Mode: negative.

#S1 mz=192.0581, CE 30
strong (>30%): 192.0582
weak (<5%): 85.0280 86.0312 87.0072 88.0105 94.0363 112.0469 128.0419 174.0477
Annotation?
Ion formula probably C7H11O6-. The selected precursor is its M+1 isotope peak. Retention 10.2 min.

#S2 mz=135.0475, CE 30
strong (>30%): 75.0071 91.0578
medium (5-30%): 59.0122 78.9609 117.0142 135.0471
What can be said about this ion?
Losses from the precursor: CO2 to 91.0578. By mass alone: 59.0122 C2H3O2-. The spectrum may be mixed. Retention 10.0 min.

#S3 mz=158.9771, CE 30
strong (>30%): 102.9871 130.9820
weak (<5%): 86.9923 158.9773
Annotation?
Reads as magnesium adduct ion (MgC3H3O6-). Retention 10.2 min.

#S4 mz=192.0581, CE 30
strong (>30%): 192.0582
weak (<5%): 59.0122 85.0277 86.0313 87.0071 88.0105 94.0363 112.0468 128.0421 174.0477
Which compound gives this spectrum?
Ion formula probably C7H11O6-. The selected precursor is its M+1 isotope peak. Retention 10.2 min.

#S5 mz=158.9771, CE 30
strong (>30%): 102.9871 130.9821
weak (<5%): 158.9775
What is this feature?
Reads as magnesium adduct ion (MgC3H3O6-). Retention 10.2 min.

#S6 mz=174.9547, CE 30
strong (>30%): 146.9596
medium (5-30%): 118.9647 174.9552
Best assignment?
Reads as calcium adduct ion (CaC3H3O6-). Retention 10.2 min.

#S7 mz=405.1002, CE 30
strong (>30%): 191.0548 [C7H11O6-] 405.1005 [C14H22NaO12- precursor]
medium (5-30%): 198.1656
Which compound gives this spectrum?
Ion formula probably C14H22NaO12-. Another ion of the same compound would help confirm this. Retention 10.2 min.

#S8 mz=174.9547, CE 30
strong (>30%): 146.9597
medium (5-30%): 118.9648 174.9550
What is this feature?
Likely inorganic or metal-containing ion. A better scan would help confirm this. Retention 10.2 min.

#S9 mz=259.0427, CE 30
strong (>30%): 191.0548 [C7H11O6- quinate]
weak (<5%): 144.1126 241.1291
Best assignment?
[M-H+HCOONa]- of C7H12O6, probably Quinic acid, O=C(O)C1(O)CC(O)C(O)C(O)C1. Class: Organooxygen compounds. Another ion of the same compound would help confirm this. Retention 10.0 min.

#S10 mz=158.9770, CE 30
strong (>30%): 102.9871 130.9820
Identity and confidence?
Reads as magnesium adduct ion (MgC3H3O6-). Retention 10.1 min.

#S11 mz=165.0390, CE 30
strong (>30%): 75.0072 [C2H3O3- loss of C3H6O3] 165.0390 [C5H9O6- precursor]
medium (5-30%): 59.0123 [C2H3O2- acetate or sugar cross-ring ion] 87.0071 [C3H3O3- loss of C2H6O3] 96.9584 129.0177 [C5H5O4- loss of 2 H2O] 147.0285 [C5H7O5- loss of H2O]
weak (<5%): 57.0330 [C3H5O-] 71.0122 121.0275
Best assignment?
[M-H]- of C5H10O6, probably Xylonic acid, O=C(O)C(O)C(O)C(O)CO. Class: Organooxygen compounds. Retention 10.0 min.
Structure candidates for C5H10O6 [M-H]-, most likely first: 0.78 Xylonic acid, O=C(O)C(O)C(O)C(O)CO | 0.22 something else

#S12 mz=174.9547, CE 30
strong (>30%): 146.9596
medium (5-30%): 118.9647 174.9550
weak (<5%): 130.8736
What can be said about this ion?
Reads as calcium adduct ion (CaC3H3O6-). Retention 10.1 min.

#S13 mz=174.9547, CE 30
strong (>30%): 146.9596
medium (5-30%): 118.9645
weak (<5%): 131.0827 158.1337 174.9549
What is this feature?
Likely inorganic or metal-containing ion. A better scan would help confirm this. Retention 10.0 min.

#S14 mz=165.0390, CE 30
strong (>30%): 75.0072 [C2H3O3- loss of C3H6O3] 165.0391 [C5H9O6- precursor]
medium (5-30%): 59.0123 [C2H3O2- acetate or sugar cross-ring ion] 87.0072 [C3H3O3- loss of C2H6O3] 129.0178 [C5H5O4- loss of 2 H2O] 147.0284 [C5H7O5- loss of H2O]
weak (<5%): 71.0123 85.0279 99.0072 [C4H3O3- loss of CH6O3]
Which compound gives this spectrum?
[M-H]- of C5H10O6, probably Xylonic acid, O=C(O)C(O)C(O)C(O)CO. Class: Organooxygen compounds. Retention 10.3 min.
Structure candidates for C5H10O6 [M-H]-, most likely first: 0.80 Xylonic acid, O=C(O)C(O)C(O)C(O)CO | 0.20 something else

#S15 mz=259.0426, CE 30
strong (>30%): 191.0548 [C7H11O6- quinate]
medium (5-30%): 180.9977 [C4H5O8- loss of C4H7Na] 231.0354
weak (<5%): 195.0139
Annotation?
[M-H+HCOONa]- of C7H12O6, probably Quinic acid, O=C(O)C1(O)CC(O)C(O)C(O)C1. Class: Organooxygen compounds. Another ion of the same compound would help confirm this. Retention 10.2 min.

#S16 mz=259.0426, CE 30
strong (>30%): 191.0548 [C7H11O6- loss of CHNaO2]
medium (5-30%): 231.0345
weak (<5%): 191.0347
Best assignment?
[M-H+HCOONa]- of C7H12O6; best candidate, uncertain: Quinic acid, O=C(O)C1(O)CC(O)C(O)C(O)C1. Another ion of the same compound would help confirm this. Retention 10.2 min.

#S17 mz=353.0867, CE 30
strong (>30%): 191.0547 [C7H11O6-]
medium (5-30%): 135.0435 [C8H7O2-] 173.0437 [C7H9O5-] 179.0338 [C9H7O4-]
weak (<5%): 111.0067 353.0864 [C16H17O9- precursor]
Which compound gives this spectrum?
[M-H]- of C16H18O9; best candidate, uncertain: Chlorogenic Acid, O=C(C=Cc1ccc(O)c(O)c1)OC1CC(O)(C(=O)O)CC(O)C1O. Retention 10.2 min.
Structure candidates for C16H18O9 [M-H]-, most likely first: 0.54 Chlorogenic Acid, O=C(C=Cc1ccc(O)c(O)c1)OC1CC(O)(C(=O)O)CC(O)C1O | 0.05 1-Caffeoylquinic acid, O=C(C=Cc1ccc(O)c(O)c1)OC1(C(=O)O)CC(O)C(O)C(O)C1 | 0.05 Cryptochlorogenic acid, O=C(C=Cc1ccc(O)c(O)c1)OC1C(O)CC(O)(C(=O)O)CC1O | 0.36 something else

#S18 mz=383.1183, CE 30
strong (>30%): 191.0548 [C7H11O6-]
What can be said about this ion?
Ion formula probably C14H23O12-. A better scan would help confirm this. Retention 10.2 min.

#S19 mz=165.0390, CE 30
strong (>30%): 75.0072 [C2H3O3- loss of C3H6O3] 165.0390 [C5H9O6- precursor]
medium (5-30%): 59.0123 [C2H3O2- acetate or sugar cross-ring ion] 71.0121 [C3H3O2- loss of C2H6O4] 85.0279 [C4H5O2- loss of CH4O4] 96.9583 99.0069 [C4H3O3- loss of CH6O3] 129.0178 [C5H5O4- loss of 2 H2O] 136.9385 147.0284 [C5H7O5- loss of H2O]
What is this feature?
[M-H]- of C5H10O6, probably Xylonic acid, O=C(O)C(O)C(O)C(O)CO. Retention 10.1 min.
Structure candidates for C5H10O6 [M-H]-, most likely first: 0.78 Xylonic acid, O=C(O)C(O)C(O)C(O)CO | 0.22 something else

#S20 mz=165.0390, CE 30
strong (>30%): 75.0072 [C2H3O3- loss of C3H6O3] 165.0389 [C5H9O6- precursor]
medium (5-30%): 59.0124 [C2H3O2- acetate or sugar cross-ring ion] 129.0180 [C5H5O4- loss of 2 H2O] 136.9381 147.0287 [C5H7O5- loss of H2O]
weak (<5%): 71.0125 87.0074 96.9584 96.9677
What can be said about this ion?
[M-H]- of C5H10O6, probably Xylonic acid, O=C(O)C(O)C(O)C(O)CO. Class: Organooxygen compounds. Retention 10.1 min.
Structure candidates for C5H10O6 [M-H]-, most likely first: 0.78 Xylonic acid, O=C(O)C(O)C(O)C(O)CO | 0.22 something else

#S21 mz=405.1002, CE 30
strong (>30%): 191.0547 [C7H11O6-] 405.1006 [C14H22NaO12- precursor]
What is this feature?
Ion formula probably C14H22NaO12-. Another ion of the same compound would help confirm this. Retention 10.0 min.

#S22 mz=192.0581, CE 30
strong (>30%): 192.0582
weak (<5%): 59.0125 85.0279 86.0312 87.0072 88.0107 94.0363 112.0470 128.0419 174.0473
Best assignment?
Ion formula probably C7H11O6-. The selected precursor is its M+1 isotope peak. Retention 10.3 min.

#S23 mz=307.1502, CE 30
strong (>30%): 145.0967 [C6H13N2O2-]
medium (5-30%): 101.0228 [C4H5O3-] 187.1070 [C8H15N2O3-] 191.0546 [C7H11O6-] 217.1178 [C9H17N2O4- loss of C3H6O3]
weak (<5%): 307.1503 [C12H23N2O7- precursor]
What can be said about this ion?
[M-H]- of C12H24N2O7, probably fructosyl-lysine, NC(CCCCNCC(=O)C(O)C(O)C(O)CO)C(=O)O. Retention 10.0 min.
Structure candidates for C12H24N2O7 [M-H]-, most likely first: 0.85 fructosyl-lysine, NC(CCCCNCC(=O)C(O)C(O)C(O)CO)C(=O)O | 0.15 something else

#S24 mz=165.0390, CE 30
strong (>30%): 75.0072 [C2H3O3- loss of C3H6O3] 165.0390 [C5H9O6- precursor]
medium (5-30%): 59.0121 129.0175 [C5H5O4- loss of 2 H2O] 147.0281 [C5H7O5- loss of H2O]
weak (<5%): 57.0329 72.9913 85.0278 96.9680 99.0073
Annotation?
[M-H]- of C5H10O6, probably Xylonic acid, O=C(O)C(O)C(O)C(O)CO. Class: Organooxygen compounds. Retention 10.2 min.
Structure candidates for C5H10O6 [M-H]-, most likely first: 0.77 Xylonic acid, O=C(O)C(O)C(O)C(O)CO | 0.23 something else

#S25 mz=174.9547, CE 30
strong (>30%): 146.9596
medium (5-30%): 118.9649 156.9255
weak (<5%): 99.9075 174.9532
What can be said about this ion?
Likely inorganic or metal-containing ion. Retention 10.1 min.

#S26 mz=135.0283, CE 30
strong (>30%): 75.0072 [C2H3O3- loss of C2H4O2] 91.0574
medium (5-30%): 65.0757 135.0285 [C4H7O5- precursor]
Best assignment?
Ion formula probably C4H7O5-. A better scan would help confirm this. The spectrum may be mixed. Retention 10.1 min.

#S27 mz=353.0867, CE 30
strong (>30%): 191.0548 [C7H11O6-]
medium (5-30%): 111.0073 [C5H3O3-] 135.0438 [C8H7O2-] 173.0440 [C7H9O5-] 179.0336 [C9H7O4-]
weak (<5%): 353.0862 [C16H17O9- precursor]
Which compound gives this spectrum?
[M-H]- of C16H18O9; best candidate, uncertain: Chlorogenic Acid, O=C(C=Cc1ccc(O)c(O)c1)OC1CC(O)(C(=O)O)CC(O)C1O. Class: Cinnamic acids and derivatives. Retention 10.1 min.
Structure candidates for C16H18O9 [M-H]-, most likely first: 0.53 Chlorogenic Acid, O=C(C=Cc1ccc(O)c(O)c1)OC1CC(O)(C(=O)O)CC(O)C1O | 0.05 1-Caffeoylquinic acid, O=C(C=Cc1ccc(O)c(O)c1)OC1(C(=O)O)CC(O)C(O)C(O)C1 | 0.05 Cryptochlorogenic acid, O=C(C=Cc1ccc(O)c(O)c1)OC1C(O)CC(O)(C(=O)O)CC1O | 0.37 something else

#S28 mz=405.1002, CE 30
strong (>30%): 191.0548 [C7H11O6-] 405.1001 [C14H22NaO12- precursor]
weak (<5%): 198.1763
What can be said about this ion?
Ion formula probably C14H22NaO12-. Another ion of the same compound would help confirm this. Retention 10.2 min.

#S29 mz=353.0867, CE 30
strong (>30%): 191.0548 [C7H11O6- quinate]
medium (5-30%): 111.0072 [C5H3O3-] 135.0435 [C8H7O2-] 173.0438 [C7H9O5-] 179.0336 [C9H7O4- caffeate]
Which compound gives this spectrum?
[M-H]- of C16H18O9, probably Chlorogenic Acid, O=C(C=Cc1ccc(O)c(O)c1)OC1CC(O)(C(=O)O)CC(O)C1O. Class: Organooxygen compounds. Retention 10.3 min.
Structure candidates for C16H18O9 [M-H]-, most likely first: 0.87 Chlorogenic Acid, O=C(C=Cc1ccc(O)c(O)c1)OC1CC(O)(C(=O)O)CC(O)C1O | 0.13 something else

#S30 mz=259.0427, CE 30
strong (>30%): 191.0548 [C7H11O6- quinate]
weak (<5%): 231.0349
What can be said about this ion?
[M-H+HCOONa]- of C7H12O6, probably Quinic acid, O=C(O)C1(O)CC(O)C(O)C(O)C1. Class: Organooxygen compounds. Another ion of the same compound would help confirm this. Retention 10.3 min.

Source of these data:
Organism: Homo sapiens
Acquired on: Thermo Q Exactive Plus Orbitrap
Method: HILIC, negative mode
Time: time point 9
Material: jejunum lumen supernatant
Sample metadata: factor: Time point 9
Dataset: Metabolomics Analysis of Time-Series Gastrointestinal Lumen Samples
